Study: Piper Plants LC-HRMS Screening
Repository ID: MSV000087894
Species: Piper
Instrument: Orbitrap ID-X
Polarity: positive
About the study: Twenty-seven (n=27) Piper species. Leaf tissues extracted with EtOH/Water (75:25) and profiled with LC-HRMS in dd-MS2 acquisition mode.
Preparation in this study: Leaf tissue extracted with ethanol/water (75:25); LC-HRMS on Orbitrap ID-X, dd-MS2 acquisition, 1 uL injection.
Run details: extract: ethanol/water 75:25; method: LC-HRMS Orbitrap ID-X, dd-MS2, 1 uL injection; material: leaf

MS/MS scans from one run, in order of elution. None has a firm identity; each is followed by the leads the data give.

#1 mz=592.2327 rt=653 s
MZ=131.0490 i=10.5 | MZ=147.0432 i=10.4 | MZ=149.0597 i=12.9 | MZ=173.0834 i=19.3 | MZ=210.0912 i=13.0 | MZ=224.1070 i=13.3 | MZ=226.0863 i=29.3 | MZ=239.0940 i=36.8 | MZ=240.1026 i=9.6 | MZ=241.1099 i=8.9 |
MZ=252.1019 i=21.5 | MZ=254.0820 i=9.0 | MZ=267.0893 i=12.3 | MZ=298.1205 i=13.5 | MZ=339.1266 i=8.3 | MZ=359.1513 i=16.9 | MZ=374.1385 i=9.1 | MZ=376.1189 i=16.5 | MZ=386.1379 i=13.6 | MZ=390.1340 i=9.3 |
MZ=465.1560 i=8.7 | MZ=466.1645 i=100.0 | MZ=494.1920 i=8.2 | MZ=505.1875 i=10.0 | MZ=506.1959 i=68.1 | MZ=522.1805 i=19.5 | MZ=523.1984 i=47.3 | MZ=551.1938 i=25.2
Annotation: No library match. Formula candidates: C36H34NO7+, score 0.43.

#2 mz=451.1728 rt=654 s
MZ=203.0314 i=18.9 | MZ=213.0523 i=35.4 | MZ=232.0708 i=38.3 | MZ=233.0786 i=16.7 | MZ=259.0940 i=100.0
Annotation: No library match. No formula scored well.

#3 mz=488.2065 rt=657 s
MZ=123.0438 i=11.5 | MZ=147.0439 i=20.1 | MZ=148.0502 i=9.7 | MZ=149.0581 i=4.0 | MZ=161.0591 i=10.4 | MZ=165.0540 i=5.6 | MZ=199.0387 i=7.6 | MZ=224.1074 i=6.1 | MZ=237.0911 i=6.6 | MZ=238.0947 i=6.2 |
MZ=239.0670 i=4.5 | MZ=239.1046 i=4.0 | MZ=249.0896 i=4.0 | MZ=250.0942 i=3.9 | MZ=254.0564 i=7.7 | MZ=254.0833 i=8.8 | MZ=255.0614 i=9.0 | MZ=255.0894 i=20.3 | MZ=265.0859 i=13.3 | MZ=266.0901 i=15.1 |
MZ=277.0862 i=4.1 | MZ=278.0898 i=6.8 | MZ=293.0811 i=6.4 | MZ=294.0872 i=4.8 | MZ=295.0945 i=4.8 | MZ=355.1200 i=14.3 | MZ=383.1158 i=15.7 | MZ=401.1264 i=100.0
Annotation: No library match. Formula candidates: C21H34N3O8S+, score 0.33. Small ions: 123.0438 C7H7O2+.

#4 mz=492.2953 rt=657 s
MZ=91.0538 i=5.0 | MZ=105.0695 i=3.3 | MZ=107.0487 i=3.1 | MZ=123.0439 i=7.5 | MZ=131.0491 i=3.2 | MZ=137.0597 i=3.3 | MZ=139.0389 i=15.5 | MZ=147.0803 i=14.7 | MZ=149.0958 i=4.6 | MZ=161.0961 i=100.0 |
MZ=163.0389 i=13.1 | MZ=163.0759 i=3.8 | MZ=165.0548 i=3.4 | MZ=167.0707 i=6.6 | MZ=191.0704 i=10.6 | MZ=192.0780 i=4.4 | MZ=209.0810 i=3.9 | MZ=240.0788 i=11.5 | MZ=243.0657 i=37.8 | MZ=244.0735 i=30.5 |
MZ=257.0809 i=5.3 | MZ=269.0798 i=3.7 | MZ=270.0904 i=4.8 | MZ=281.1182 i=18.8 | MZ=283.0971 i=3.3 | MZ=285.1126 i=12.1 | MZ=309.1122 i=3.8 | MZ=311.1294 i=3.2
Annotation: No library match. No formula scored well. Small ions: 139.0389 C7H7O3+, 123.0439 C7H7O2+, 91.0538 C7H7+.

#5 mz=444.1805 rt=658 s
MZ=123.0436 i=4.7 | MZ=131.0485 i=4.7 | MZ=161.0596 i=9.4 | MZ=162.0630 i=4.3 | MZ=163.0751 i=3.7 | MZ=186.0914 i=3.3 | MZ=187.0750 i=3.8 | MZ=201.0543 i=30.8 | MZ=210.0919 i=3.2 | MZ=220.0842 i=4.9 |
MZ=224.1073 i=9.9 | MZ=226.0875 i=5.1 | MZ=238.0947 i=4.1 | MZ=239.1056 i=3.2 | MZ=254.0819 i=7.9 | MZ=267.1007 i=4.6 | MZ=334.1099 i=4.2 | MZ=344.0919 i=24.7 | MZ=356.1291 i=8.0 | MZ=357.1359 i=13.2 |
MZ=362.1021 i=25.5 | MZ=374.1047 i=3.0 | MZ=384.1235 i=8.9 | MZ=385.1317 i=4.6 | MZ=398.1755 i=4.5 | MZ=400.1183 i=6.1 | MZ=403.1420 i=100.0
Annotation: Best ion formula, uncertain: C27H26NO5+. Estimated probability 0.64.
Fragment ions: m/z 403.1420 C24H21NO5+•; m/z 400.1183 C24H18NO5+; m/z 398.1755 C26H24NO3+; m/z 384.1235 C24H18NO4+; m/z 362.1021 C21H16NO5+; m/z 357.1359 C23H19NO3+•; m/z 344.0919 C21H14NO4+; m/z 267.1007 C17H15O3+; m/z 254.0819 C15H12NO3+; m/z 224.1073 C15H14NO+; m/z 201.0543 C12H9O3+; m/z 161.0596 C10H9O2+; m/z 131.0485 C9H7O+; m/z 123.0436 C7H7O2+

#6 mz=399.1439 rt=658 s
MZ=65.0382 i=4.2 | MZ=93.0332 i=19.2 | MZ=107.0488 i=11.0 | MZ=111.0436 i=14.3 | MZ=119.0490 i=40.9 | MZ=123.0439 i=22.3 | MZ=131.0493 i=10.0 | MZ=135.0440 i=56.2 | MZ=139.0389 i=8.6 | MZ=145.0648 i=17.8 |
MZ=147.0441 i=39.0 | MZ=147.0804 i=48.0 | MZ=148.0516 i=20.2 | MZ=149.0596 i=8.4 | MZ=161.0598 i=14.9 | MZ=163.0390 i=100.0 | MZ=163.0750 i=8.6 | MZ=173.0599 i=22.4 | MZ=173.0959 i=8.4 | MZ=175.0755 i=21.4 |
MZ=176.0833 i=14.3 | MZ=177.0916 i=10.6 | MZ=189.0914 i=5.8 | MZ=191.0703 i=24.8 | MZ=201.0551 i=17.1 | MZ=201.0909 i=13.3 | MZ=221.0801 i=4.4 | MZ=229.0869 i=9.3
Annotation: C22H23O7+; most likely C22H22O7 as [M+H]+. No structure assigned. Estimated probability 0.84.
Fragment ions: m/z 221.0801 C12H13O4+; m/z 201.0909 C13H13O2+; m/z 201.0551 C12H9O3+; m/z 191.0703 C11H11O3+; m/z 189.0914 C12H13O2+; m/z 177.0916 C11H13O2+; m/z 176.0833 C11H12O2+•; m/z 175.0755 C11H11O2+; m/z 173.0959 C12H13O+; m/z 173.0599 C11H9O2+; m/z 163.0750 C10H11O2+; m/z 163.0390 C9H7O3+; m/z 161.0598 C10H9O2+; m/z 149.0596 C9H9O2+; m/z 148.0516 C9H8O2+•; m/z 147.0804 C10H11O+; m/z 147.0441 C9H7O2+; m/z 145.0648 C10H9O+; m/z 139.0389 C7H7O3+; m/z 135.0440 C8H7O2+; m/z 131.0493 C9H7O+; m/z 123.0439 C7H7O2+; m/z 119.0490 C8H7O+; m/z 111.0436 C6H7O2+; m/z 107.0488 C7H7O+; m/z 93.0332 C6H5O+; m/z 65.0382 C5H5+

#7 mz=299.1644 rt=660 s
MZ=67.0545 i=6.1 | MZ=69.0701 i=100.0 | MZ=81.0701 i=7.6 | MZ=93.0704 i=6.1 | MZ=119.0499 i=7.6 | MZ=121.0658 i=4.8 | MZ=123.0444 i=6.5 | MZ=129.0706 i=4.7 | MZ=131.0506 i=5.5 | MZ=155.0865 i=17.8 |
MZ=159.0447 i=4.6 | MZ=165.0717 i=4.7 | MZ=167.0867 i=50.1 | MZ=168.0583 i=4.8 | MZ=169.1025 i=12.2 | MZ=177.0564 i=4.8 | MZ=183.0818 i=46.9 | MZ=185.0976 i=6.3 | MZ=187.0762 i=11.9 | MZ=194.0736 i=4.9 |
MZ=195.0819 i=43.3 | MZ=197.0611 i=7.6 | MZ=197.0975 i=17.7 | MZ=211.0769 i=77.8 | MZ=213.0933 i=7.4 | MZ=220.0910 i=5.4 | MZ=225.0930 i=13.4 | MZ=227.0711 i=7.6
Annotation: Best ion formula, uncertain: C19H23O3+.

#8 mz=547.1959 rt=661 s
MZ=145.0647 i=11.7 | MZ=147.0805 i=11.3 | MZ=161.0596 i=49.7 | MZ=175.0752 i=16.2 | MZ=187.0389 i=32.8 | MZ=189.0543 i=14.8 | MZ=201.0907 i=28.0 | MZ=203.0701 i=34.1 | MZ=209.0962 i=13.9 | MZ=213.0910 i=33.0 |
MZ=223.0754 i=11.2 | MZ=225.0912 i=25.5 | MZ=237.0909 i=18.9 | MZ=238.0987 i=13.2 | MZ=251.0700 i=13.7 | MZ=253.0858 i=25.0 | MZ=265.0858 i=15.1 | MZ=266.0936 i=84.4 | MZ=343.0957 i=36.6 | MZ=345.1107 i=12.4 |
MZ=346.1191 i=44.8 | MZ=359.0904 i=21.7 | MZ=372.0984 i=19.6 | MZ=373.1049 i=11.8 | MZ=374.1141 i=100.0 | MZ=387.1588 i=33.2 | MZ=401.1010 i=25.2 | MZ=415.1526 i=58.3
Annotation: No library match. Formula candidates: C31H31O9+, score 0.66. The first would be C31H30O9 as [M+H]+. If C31H31O9+: fragments: 415.1526 C26H23O5+, 401.1010 C24H17O6+, 387.1588 C25H23O4+, 359.0904 C22H15O5+, 345.1107 C22H17O4+, 343.0957 C22H15O4+, 265.0858 C17H13O3+, 253.0858 C16H13O3+, 251.0700 C16H11O3+, 237.0909 C16H13O2+, 225.0912 C15H13O2+, 223.0754 C15H11O2+, 213.0910 C14H13O2+, 209.0962 C15H13O+, 203.0701 C12H11O3+, 201.0907 C13H13O2+, 189.0543 C11H9O3+, 187.0389 C11H7O3+, 175.0752 C11H11O2+, 161.0596 C10H9O2+, 147.0805 C10H11O+, 145.0647 C10H9O+. Losses from the precursor: C5H8O4 to 415.1526.

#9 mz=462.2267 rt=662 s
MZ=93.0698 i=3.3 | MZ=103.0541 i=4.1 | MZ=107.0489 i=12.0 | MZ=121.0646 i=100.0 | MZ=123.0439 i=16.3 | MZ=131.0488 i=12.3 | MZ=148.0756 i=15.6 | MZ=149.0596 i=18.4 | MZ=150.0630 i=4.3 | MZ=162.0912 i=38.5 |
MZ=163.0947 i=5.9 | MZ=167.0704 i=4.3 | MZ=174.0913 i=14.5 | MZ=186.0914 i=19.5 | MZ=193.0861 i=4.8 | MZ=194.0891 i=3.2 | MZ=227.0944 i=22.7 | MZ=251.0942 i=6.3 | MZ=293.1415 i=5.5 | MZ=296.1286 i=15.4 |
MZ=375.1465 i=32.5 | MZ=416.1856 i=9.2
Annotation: C28H32NO5+; most likely C28H31NO5 as [M+H]+. No structure assigned. Estimated probability 0.82.
Fragment ions: m/z 416.1856 C26H26NO4+; m/z 375.1465 C23H21NO4+•; m/z 296.1286 C18H18NO3+; m/z 227.0944 C14H13NO2+•; m/z 193.0861 C11H13O3+; m/z 186.0914 C12H12NO+; m/z 174.0913 C11H12NO+; m/z 167.0704 C9H11O3+; m/z 162.0912 C10H12NO+; m/z 149.0596 C9H9O2+; m/z 148.0756 C9H10NO+; m/z 131.0488 C9H7O+; m/z 123.0439 C7H7O2+; m/z 121.0646 C8H9O+; m/z 107.0489 C7H7O+; m/z 103.0541 C8H7+

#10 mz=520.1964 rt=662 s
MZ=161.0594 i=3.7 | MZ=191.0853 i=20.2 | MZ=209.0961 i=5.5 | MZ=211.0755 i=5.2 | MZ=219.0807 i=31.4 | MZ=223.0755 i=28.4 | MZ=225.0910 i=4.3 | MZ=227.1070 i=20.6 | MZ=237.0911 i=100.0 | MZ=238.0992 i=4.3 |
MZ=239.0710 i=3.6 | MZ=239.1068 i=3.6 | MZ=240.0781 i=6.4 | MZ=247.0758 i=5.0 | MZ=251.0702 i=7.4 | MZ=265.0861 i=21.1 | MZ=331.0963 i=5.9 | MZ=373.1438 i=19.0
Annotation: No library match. Formula candidates: C29H30NO8+, score 0.63. The first would be C29H29NO8 as [M+H]+. If C29H30NO8+: assigned ions: 373.1438 C24H21O4+, 331.0963 C21H15O4+, 265.0861 C17H13O3+, 251.0702 C16H11O3+, 247.0758 C17H11O2+, 237.0911 C16H13O2+, 227.1070 C15H15O2+, 225.0910 C15H13O2+, 223.0755 C15H11O2+, 219.0807 C16H11O+, 211.0755 C14H11O2+, 209.0961 C15H13O+, 191.0853 C15H11+.

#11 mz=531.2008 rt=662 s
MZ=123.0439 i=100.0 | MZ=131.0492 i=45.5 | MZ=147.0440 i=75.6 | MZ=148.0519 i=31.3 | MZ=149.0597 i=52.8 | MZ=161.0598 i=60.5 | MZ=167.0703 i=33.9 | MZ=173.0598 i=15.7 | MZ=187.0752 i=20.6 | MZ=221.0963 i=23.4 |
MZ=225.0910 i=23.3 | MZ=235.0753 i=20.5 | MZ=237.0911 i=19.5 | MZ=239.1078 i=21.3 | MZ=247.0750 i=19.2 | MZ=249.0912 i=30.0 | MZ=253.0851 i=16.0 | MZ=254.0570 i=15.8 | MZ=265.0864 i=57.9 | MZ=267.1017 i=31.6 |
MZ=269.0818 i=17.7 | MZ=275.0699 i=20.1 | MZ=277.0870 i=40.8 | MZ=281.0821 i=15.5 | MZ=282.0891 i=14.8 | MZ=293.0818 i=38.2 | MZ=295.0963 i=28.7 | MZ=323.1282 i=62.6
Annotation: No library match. No formula scored well. Small ions: 167.0703 C9H11O3+, 123.0439 C7H7O2+.

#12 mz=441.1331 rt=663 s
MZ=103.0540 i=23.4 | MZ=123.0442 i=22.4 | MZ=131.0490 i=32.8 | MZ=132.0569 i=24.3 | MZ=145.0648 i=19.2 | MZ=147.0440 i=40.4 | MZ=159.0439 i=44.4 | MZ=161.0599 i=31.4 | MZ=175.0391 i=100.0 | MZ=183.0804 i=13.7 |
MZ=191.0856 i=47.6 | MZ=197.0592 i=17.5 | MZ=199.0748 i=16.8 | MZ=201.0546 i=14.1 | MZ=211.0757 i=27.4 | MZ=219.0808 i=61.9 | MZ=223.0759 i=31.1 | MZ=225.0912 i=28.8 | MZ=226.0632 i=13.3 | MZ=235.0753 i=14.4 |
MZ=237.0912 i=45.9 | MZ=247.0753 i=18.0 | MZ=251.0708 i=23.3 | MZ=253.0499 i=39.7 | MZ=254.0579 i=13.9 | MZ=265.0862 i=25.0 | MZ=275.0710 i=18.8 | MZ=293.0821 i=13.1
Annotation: Likely calcium adduct ion: CaC15H31NO9S+. Estimated probability 0.65.

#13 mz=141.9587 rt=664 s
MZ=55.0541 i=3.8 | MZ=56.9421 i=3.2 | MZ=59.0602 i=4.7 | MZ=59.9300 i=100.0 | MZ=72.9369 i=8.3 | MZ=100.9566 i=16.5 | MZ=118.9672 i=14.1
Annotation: Likely inorganic or metal-containing ion. Estimated probability 0.80.

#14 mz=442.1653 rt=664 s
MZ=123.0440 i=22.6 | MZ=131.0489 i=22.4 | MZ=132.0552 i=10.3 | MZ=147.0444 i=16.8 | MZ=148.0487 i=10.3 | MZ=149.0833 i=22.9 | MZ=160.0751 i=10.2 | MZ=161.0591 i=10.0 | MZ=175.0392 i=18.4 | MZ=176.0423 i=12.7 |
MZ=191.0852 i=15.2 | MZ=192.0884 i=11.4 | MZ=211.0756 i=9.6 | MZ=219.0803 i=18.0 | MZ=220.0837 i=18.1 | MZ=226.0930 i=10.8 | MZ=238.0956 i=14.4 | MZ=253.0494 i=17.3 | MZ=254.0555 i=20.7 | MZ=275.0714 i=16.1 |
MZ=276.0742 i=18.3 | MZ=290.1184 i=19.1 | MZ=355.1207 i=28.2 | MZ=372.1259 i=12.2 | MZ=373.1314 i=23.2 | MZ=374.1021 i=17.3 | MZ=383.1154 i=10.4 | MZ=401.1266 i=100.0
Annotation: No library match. No formula scored well. Losses from the precursor: C5H8 to 374.1021. Small ions: 123.0440 C7H7O2+.

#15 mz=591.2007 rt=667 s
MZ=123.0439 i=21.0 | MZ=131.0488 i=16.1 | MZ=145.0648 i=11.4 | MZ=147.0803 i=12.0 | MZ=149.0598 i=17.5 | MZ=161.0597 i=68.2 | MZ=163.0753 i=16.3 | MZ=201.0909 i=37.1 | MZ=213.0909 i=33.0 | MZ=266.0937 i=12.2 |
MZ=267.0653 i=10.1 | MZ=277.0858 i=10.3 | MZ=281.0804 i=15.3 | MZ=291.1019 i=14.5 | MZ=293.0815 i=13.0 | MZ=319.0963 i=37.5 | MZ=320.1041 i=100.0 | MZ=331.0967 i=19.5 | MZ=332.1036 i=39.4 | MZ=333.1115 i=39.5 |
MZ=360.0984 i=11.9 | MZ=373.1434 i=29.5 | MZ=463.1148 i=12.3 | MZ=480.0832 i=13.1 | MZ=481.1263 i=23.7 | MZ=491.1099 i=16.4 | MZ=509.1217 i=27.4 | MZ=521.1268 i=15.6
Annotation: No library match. Formula candidates: C36H31O8+, score 0.39. Small ions: 123.0439 C7H7O2+.

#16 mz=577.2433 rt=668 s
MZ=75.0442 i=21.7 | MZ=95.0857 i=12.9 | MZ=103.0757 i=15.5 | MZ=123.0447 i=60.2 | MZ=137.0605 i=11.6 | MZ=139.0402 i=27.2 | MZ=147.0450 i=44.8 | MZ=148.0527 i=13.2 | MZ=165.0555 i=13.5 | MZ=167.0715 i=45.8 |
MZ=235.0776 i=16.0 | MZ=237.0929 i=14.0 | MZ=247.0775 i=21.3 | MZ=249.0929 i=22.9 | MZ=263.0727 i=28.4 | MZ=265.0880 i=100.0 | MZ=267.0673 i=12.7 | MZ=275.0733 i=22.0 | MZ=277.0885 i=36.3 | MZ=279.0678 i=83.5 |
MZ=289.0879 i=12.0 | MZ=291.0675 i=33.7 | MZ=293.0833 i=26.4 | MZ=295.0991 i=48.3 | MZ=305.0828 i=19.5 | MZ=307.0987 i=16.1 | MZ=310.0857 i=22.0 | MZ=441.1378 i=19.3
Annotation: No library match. No formula scored well. Small ions: 103.0757 C5H11O2+, 95.0857 C7H11+, 75.0442 C3H7O2+.

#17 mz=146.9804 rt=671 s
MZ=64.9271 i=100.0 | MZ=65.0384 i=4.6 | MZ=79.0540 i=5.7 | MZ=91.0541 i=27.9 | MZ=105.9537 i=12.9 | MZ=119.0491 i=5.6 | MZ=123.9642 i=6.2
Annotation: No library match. No formula scored well.

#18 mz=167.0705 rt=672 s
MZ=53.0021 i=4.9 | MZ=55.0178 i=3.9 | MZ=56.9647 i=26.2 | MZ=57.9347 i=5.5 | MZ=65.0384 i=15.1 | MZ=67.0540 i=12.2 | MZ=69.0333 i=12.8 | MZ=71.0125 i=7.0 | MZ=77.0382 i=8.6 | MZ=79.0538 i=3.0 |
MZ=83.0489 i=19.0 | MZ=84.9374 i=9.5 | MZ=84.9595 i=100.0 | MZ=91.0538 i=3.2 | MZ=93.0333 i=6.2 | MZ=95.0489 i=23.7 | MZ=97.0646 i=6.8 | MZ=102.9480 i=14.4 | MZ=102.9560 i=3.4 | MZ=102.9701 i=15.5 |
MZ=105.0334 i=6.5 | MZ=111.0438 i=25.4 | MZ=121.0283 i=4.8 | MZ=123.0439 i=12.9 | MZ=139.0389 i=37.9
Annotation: C9H11O3+; most likely C9H10O3 as [M+H]+. No structure assigned. Estimated probability 0.90.
Fragment ions: m/z 139.0389 C7H7O3+; m/z 123.0439 C7H7O2+; m/z 121.0283 C7H5O2+; m/z 111.0438 C6H7O2+; m/z 105.0334 C7H5O+; m/z 97.0646 C6H9O+; m/z 95.0489 C6H7O+; m/z 93.0333 C6H5O+; m/z 83.0489 C5H7O+; m/z 77.0382 C6H5+; m/z 71.0125 C3H3O2+; m/z 69.0333 C4H5O+; m/z 67.0540 C5H7+; m/z 65.0384 C5H5+; m/z 53.0021 C3HO+

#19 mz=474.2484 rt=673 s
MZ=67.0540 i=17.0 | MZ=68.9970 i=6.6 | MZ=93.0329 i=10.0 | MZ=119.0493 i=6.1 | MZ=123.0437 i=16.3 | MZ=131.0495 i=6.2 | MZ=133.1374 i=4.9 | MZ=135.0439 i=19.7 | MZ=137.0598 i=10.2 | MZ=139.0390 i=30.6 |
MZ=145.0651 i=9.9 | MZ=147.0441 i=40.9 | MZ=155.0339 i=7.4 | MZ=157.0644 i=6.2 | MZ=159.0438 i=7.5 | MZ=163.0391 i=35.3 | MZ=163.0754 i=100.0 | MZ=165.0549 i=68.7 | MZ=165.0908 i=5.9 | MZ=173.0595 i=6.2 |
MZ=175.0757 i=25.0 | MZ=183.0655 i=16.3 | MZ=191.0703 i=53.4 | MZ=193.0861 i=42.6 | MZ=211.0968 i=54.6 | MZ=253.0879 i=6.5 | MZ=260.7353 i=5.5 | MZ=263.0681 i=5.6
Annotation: Best ion formula, uncertain: C26H36NO7+. Estimated probability 0.78.
Fragment ions: m/z 211.0968 C11H15O4+; m/z 193.0861 C11H13O3+; m/z 191.0703 C11H11O3+; m/z 183.0655 C9H11O4+; m/z 175.0757 C11H11O2+; m/z 173.0595 C11H9O2+; m/z 165.0908 C10H13O2+; m/z 165.0549 C9H9O3+; m/z 163.0754 C10H11O2+; m/z 163.0391 C9H7O3+; m/z 159.0438 C10H7O2+; m/z 157.0644 C11H9O+; m/z 155.0339 C7H7O4+; m/z 147.0441 C9H7O2+; m/z 145.0651 C10H9O+; m/z 139.0390 C7H7O3+; m/z 137.0598 C8H9O2+; m/z 135.0439 C8H7O2+; m/z 131.0495 C9H7O+; m/z 123.0437 C7H7O2+; m/z 119.0493 C8H7O+; m/z 93.0329 C6H5O+; m/z 68.9970 C3HO2+; m/z 67.0540 C5H7+
